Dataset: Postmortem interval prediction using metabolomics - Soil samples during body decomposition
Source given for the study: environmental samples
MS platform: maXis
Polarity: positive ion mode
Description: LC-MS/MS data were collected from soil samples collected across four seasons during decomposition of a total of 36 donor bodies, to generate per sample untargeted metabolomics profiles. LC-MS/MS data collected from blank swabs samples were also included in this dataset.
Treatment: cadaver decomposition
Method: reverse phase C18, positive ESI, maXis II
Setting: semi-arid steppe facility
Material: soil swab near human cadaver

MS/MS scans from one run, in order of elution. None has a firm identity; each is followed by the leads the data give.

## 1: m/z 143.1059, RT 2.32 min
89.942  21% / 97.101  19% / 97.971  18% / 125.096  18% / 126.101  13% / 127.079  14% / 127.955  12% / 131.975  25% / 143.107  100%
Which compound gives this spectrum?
Ion C8H15O2+, likely [M+H]+ of C8H14O2; structure open.

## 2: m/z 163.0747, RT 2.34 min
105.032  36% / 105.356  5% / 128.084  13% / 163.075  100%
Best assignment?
The ion is C10H11O2+. This scan alone may not settle the call. Confidence 0.98.
Candidates, with the chance of each: Allyl benzoate, C=CCOC(=O)c1ccccc1 as [M+H]+: 0.34 | Benzoylacetone, CC(=O)CC(=O)c1ccccc1 as [M+H]+: 0.10 | 3-hydroxypropyl benzoate, O=C(OCCCO)c1ccccc1 as [M+H-H2O]+: 0.05 | not listed: 0.51
Peak formulas, by exact mass: 105.032: C7H5O+ | 163.075: precursor

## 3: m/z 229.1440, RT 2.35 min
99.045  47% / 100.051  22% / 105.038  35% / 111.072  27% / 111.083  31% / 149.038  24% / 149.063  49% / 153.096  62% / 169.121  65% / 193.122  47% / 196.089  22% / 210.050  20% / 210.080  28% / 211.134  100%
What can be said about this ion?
Best ion formula, uncertain: C12H21O4+. This scan alone may not settle the call.

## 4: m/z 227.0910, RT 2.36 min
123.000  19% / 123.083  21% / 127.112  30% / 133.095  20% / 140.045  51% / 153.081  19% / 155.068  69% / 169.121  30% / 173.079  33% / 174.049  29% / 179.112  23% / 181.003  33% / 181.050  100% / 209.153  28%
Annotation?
Mass differences fit C2H6O to 181.050. Tentative formulas, best first: C11H15O5+, score 0.29.

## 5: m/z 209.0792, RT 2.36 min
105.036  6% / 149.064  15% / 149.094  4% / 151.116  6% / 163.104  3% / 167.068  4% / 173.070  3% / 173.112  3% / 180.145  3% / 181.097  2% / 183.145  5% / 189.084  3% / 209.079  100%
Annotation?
Best ion formula, uncertain: C11H13O4+. This scan alone may not settle the call.

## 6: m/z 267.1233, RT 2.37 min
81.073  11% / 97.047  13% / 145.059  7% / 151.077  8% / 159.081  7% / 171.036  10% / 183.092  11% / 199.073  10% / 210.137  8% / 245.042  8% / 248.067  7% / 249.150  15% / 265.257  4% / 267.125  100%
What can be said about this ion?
Best ion formula, uncertain: C14H19O5+. This scan alone may not settle the call.

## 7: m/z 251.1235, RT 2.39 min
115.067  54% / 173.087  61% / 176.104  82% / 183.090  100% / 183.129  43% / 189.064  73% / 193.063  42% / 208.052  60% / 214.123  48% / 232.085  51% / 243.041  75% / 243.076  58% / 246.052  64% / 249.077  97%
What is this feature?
Best ion formula, uncertain: C12H20NaO4+. This ion alone may not settle the call.

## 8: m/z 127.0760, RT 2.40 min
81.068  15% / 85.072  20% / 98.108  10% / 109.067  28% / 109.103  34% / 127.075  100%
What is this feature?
The ion is C7H11O2+. This scan alone may not settle the call.

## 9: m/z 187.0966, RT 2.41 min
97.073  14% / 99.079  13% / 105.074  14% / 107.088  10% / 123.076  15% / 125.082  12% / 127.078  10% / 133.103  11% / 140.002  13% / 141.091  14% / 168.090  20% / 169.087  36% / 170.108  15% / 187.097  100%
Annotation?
The ion is C9H15O4+. This scan alone may not settle the call.

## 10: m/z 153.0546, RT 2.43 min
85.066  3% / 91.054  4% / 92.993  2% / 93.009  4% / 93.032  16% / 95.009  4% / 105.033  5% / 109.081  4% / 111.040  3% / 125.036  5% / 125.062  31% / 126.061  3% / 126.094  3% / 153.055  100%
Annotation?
Ion C8H9O3+, likely [M+H]+ of C8H8O3; structure open.

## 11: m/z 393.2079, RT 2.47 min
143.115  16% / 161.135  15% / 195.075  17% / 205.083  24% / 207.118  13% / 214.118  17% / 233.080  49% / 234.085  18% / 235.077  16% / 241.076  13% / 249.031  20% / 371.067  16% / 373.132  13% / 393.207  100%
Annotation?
The ion is C16H34NaO9+. This ion alone may not settle the call. Much of the strong signal is not assigned to this ion.

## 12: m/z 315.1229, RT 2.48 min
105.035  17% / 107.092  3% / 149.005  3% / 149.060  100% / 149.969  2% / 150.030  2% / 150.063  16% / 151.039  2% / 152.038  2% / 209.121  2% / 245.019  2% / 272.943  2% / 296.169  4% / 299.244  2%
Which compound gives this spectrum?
[M+H]+ of C18H18O5, probably Diethylene glycol dibenzoate, O=C(OCCOCCOC(=O)c1ccccc1)c1ccccc1. Confidence 0.85.
Candidates for C18H18O5 [M+H]+, with the chance of each: Diethylene glycol dibenzoate, O=C(OCCOCCOC(=O)c1ccccc1)c1ccccc1: 0.85 | not listed: 0.15
Peak formulas, by exact mass: 105.035: C7H5O+ benzoyl | 149.060: C9H9O2+

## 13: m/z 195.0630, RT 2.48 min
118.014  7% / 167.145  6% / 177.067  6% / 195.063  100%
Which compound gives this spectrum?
Best ion formula, uncertain: C8H12NaO4+. This ion alone may not settle the call.

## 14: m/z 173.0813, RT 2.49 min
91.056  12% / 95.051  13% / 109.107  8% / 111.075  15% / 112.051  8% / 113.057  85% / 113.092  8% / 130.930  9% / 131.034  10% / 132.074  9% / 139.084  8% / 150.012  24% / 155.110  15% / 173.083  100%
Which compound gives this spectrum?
Mass differences fit C3H6 to 131.034. Fragments with one fitting formula: 95.051 C6H7O+.

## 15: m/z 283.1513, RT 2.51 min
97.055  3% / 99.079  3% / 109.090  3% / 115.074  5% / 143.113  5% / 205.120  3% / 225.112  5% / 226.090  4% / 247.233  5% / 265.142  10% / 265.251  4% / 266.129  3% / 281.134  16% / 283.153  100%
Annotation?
Mass differences fit H2O to 265.142.

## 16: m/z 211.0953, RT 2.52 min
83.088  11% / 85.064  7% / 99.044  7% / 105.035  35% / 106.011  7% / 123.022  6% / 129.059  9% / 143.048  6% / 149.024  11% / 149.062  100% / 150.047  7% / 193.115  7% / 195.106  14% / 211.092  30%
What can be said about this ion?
The ion is C11H15O4+. This scan alone may not settle the call. Much of the strong signal is not assigned to this ion.

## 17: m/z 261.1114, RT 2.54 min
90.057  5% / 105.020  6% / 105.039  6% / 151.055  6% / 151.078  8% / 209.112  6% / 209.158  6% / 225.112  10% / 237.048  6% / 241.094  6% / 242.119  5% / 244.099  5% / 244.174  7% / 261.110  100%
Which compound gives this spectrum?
Best ion formula, uncertain: C13H18NaO4+. This ion alone may not settle the call.

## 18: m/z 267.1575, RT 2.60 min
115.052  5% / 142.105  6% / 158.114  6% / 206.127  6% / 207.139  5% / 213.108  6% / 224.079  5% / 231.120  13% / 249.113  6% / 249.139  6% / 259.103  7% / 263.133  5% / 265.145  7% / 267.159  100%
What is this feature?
Best ion formula, uncertain: C13H24NaO4+. This scan alone may not settle the call.

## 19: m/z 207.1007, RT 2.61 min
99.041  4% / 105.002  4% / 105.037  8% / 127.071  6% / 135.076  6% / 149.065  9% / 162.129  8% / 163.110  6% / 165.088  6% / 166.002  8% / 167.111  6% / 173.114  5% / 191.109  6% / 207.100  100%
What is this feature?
Best ion formula, uncertain: C12H15O3+. The call may need more than this one scan.

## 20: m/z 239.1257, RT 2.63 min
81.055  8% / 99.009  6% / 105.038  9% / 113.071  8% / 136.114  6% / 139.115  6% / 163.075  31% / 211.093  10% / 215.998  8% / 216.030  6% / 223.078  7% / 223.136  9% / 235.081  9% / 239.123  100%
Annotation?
Mass differences fit C2H4 to 211.093.

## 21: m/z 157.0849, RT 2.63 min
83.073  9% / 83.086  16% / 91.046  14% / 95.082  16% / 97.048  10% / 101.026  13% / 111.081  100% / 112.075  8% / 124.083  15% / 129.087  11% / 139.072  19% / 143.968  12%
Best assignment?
Best ion formula, uncertain: C8H13O3+. Confidence 0.72.
Candidates for C8H12O3 [M+H]+, with the chance of each: 3,3-dimethyl-4-oxocyclopentane-1-carboxylic acid, CC1(C)CC(C(=O)O)CC1=O: 0.14 | 2-methoxy-3-propyl-2H-furan-5-one, CCCC1=CC(=O)OC1OC: 0.05 | not listed: 0.81
Peak formulas, by exact mass: 83.086: C6H11+ | 111.081: C7H11O+

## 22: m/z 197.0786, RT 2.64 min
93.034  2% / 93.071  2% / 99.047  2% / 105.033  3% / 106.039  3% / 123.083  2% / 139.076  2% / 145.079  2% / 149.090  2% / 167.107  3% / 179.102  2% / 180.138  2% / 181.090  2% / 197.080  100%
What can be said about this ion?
The ion is C8H14NaO4+. This ion alone may not settle the call.

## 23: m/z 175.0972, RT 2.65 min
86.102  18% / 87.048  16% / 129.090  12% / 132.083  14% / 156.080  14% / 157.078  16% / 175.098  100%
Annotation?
Best ion formula, uncertain: C8H15O4+. This scan alone may not settle the call.

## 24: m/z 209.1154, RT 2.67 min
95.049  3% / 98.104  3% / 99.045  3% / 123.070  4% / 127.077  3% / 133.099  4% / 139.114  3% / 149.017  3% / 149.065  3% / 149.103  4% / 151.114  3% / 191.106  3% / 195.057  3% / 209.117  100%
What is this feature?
Best ion formula, uncertain: C12H17O3+. This scan alone may not settle the call.

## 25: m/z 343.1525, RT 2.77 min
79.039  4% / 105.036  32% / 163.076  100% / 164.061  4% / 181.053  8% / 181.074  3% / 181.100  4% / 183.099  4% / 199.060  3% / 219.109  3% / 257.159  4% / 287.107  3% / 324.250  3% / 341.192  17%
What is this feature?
Tentatively Di(propylene glycol) dibenzoate, CC(COCC(C)OC(=O)c1ccccc1)OC(=O)c1ccccc1 (C20H22O5, [M+H]+). Class: Benzene and substituted derivatives. Confidence 0.54.
Candidates for C20H22O5 [M+H]+, with the chance of each: Di(propylene glycol) dibenzoate, CC(COCC(C)OC(=O)c1ccccc1)OC(=O)c1ccccc1: 0.54 | 3-(3-benzoyloxypropoxy)propyl benzoate, O=C(OCCCOCCCOC(=O)c1ccccc1)c1ccccc1: 0.07 | 2-(2-benzoyloxypropoxy)propyl benzoate, CC(COC(=O)c1ccccc1)OCC(C)OC(=O)c1ccccc1: 0.07 | not listed: 0.32
Peak formulas, by exact mass: 163.076: C10H11O2+

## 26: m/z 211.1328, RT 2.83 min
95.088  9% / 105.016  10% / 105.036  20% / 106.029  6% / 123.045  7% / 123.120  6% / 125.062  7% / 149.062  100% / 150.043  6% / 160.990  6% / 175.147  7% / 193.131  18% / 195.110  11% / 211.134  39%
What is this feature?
Best ion formula, uncertain: C12H19O3+. This scan alone may not settle the call. Much of the strong signal is not assigned to this ion.

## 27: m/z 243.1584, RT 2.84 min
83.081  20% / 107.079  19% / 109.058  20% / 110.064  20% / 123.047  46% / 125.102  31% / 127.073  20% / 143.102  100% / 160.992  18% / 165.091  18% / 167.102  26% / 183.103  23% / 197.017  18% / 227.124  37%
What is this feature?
Not annotated.

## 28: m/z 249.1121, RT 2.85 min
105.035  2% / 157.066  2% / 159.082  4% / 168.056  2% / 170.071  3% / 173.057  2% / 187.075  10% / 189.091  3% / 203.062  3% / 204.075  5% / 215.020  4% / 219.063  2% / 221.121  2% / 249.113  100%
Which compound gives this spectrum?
Best ion formula, uncertain: C14H17O4+.

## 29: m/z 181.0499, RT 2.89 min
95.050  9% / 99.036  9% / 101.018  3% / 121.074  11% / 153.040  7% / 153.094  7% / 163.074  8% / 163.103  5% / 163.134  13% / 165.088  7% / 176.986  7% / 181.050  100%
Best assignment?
Best ion formula, uncertain: C9H9O4+. This scan alone may not settle the call.
